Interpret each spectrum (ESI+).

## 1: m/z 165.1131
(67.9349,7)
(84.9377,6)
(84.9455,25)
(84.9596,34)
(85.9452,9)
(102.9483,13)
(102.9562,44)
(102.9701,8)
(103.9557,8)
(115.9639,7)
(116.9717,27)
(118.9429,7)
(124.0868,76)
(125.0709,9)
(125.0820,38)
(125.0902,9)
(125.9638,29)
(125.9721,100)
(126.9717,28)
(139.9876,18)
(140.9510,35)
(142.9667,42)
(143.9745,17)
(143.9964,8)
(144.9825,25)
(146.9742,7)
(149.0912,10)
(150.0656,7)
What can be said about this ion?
Composition C8H13N4+; not identified further. A better scan would help confirm this. Much of the strong signal is not assigned to this ion. Observed at 12.1 min.

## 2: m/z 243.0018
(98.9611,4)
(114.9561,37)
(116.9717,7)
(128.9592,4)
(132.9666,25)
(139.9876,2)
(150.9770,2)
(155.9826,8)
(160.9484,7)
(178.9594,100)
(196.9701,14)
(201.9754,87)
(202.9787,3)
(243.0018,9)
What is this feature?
Reads as inorganic or metal-containing ion. Confidence 0.80. Observed at 12.2 min.

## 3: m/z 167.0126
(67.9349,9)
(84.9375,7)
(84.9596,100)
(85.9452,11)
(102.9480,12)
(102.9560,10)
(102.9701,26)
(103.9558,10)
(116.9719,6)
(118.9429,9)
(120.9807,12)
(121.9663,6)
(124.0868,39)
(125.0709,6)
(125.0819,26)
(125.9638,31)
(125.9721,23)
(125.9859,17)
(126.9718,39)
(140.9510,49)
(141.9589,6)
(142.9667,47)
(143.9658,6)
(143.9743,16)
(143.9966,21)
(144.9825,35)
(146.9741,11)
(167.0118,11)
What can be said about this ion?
Reads as inorganic or metal-containing ion. Confidence 0.80. Observed at 12.2 min.

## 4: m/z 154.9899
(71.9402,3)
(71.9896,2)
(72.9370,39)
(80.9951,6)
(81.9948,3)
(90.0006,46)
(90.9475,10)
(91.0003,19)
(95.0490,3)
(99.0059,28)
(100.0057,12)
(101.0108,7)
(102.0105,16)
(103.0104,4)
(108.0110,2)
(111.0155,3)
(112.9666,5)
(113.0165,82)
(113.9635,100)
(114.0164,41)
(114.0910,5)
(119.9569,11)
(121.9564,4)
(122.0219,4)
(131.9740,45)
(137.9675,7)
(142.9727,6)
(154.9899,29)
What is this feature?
Probably not a sample metabolite as such: iron adduct ion, FeC4H7N2O+. Confidence 0.91. Observed at 12.2 min.

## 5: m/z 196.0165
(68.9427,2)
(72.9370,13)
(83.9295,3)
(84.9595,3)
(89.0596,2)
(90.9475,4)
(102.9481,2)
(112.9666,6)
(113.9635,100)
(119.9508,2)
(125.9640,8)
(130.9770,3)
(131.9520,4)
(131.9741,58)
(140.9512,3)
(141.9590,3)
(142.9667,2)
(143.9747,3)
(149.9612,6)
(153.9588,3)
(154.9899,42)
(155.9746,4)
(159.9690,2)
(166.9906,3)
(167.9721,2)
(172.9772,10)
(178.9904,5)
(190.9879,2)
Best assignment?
Reads as inorganic or metal-containing ion. Confidence 0.80. Observed at 12.2 min.

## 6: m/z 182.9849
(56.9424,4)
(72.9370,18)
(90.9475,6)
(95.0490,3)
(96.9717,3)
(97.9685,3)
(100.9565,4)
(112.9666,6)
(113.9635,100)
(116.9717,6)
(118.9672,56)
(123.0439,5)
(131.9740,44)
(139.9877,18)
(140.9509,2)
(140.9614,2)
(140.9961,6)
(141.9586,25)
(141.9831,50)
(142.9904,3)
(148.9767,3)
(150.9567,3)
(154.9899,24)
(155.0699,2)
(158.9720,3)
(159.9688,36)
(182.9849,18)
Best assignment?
Probably not a sample metabolite as such: iron adduct ion, FeC5H7N2O2+. Confidence 0.93. Observed at 12.2 min.

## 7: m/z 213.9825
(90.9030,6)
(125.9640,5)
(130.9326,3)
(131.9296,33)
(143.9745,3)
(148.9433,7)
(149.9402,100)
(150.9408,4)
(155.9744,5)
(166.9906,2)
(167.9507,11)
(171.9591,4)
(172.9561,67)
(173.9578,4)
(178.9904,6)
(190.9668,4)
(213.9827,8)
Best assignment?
Reads as inorganic or metal-containing ion. Confidence 0.80. Observed at 12.2 min.

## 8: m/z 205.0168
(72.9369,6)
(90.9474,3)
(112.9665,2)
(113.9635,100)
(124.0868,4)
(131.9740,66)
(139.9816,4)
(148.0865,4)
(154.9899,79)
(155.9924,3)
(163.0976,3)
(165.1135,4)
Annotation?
Probably not a sample metabolite as such: iron adduct ion, FeC7H9N4+. Confidence 0.87. Observed at 12.2 min.

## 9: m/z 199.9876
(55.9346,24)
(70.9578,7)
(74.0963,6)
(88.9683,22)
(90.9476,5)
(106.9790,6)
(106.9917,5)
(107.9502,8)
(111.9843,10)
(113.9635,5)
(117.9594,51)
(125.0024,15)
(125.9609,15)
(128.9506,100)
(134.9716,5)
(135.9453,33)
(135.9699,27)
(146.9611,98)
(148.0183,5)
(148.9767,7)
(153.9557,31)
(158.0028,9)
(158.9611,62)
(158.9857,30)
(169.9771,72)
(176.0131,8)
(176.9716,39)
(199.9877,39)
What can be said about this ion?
Probably not a sample metabolite as such: iron adduct ion, FeC5H8N2O3+. Confidence 0.93. Observed at 12.2 min.

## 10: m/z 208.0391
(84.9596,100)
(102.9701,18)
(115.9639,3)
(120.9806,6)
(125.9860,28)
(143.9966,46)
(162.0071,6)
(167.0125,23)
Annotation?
Probably not a sample metabolite as such: calcium adduct ion, CaC7H10N3O2+. Confidence 0.80. Observed at 12.2 min.

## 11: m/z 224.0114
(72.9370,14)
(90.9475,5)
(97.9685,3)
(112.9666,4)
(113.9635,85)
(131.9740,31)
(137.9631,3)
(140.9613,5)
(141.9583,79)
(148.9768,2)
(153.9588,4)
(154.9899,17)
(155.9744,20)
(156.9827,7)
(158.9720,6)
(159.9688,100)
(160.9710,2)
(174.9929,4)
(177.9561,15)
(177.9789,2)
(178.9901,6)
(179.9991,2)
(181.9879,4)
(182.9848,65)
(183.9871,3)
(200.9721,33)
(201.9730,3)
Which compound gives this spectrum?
Reads as inorganic or metal-containing ion. Confidence 0.80. Observed at 12.2 min.

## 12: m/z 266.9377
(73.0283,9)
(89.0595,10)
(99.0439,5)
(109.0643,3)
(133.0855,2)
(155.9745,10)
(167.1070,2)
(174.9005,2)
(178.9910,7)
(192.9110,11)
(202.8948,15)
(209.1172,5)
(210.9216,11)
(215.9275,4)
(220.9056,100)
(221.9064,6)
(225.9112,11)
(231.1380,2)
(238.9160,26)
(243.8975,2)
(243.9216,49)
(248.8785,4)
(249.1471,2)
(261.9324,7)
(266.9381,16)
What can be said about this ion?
Reads as inorganic or metal-containing ion. Confidence 0.80. Observed at 12.2 min.

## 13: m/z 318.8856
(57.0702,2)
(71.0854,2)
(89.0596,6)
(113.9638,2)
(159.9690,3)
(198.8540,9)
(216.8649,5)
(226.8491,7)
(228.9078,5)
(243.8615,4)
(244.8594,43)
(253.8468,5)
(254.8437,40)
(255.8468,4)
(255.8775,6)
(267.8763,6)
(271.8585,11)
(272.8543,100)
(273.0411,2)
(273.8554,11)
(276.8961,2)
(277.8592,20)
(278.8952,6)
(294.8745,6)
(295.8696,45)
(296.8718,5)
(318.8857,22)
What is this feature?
Reads as inorganic or metal-containing ion. Confidence 0.80. Observed at 12.2 min.

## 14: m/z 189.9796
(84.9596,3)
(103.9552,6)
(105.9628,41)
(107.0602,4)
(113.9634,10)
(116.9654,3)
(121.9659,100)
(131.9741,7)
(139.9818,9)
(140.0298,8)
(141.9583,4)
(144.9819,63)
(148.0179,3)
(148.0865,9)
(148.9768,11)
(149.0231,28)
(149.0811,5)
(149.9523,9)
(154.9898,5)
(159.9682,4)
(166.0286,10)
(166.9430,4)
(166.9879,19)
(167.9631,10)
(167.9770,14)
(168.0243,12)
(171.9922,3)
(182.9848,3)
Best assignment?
Reads as inorganic or metal-containing ion. Confidence 0.80. Observed at 12.2 min.

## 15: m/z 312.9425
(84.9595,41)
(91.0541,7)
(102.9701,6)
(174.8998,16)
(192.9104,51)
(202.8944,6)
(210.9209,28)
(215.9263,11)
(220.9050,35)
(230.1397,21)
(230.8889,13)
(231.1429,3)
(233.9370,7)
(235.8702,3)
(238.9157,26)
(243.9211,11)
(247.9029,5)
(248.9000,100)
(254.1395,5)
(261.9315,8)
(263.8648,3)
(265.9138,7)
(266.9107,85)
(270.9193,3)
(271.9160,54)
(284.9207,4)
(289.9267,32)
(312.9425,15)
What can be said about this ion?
Reads as inorganic or metal-containing ion. Confidence 0.80. Observed at 12.2 min.

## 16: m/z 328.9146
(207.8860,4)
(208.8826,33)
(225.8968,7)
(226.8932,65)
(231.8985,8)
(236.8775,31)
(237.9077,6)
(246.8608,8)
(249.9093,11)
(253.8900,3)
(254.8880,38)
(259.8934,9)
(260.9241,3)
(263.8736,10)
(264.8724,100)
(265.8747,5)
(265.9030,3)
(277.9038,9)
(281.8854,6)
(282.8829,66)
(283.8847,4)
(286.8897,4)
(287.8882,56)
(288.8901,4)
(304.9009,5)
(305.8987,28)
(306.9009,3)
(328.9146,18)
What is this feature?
Reads as inorganic or metal-containing ion. Confidence 0.80. Observed at 12.2 min.

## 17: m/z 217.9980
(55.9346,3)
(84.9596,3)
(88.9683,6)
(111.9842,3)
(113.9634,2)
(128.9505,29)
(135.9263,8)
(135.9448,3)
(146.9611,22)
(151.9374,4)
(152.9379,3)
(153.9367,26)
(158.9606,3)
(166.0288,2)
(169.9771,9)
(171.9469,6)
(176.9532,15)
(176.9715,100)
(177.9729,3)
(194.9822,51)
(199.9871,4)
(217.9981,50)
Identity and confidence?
Reads as inorganic or metal-containing ion. Confidence 0.80. Observed at 12.2 min.

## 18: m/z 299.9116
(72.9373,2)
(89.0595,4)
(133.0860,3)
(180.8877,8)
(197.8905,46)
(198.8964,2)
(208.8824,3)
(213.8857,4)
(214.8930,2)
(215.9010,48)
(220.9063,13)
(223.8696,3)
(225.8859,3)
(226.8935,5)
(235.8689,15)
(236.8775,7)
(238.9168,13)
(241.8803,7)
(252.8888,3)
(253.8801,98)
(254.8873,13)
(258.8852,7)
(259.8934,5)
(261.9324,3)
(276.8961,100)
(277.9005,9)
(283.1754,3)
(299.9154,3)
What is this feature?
Reads as inorganic or metal-containing ion. Confidence 0.80. Observed at 12.2 min.

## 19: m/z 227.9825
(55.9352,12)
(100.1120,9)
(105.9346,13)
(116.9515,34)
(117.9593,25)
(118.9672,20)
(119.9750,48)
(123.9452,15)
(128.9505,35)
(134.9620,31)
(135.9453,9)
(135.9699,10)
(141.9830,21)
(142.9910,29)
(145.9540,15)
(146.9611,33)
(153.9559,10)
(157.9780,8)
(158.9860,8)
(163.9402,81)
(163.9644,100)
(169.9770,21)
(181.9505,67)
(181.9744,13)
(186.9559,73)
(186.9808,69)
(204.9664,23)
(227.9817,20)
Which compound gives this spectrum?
Reads as inorganic or metal-containing ion. Confidence 0.80. Observed at 12.3 min.

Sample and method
Source given for the study: built environment
Acquired on: Q Exactive
Preparation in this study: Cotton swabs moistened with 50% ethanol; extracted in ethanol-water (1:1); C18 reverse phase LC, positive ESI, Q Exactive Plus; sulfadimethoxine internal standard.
Sample metadata: extract: 50% ethanol; method: C18 positive ESI Q Exactive Plus; material: metal surface swab; setting: office building; surface location: garbage_can
Project: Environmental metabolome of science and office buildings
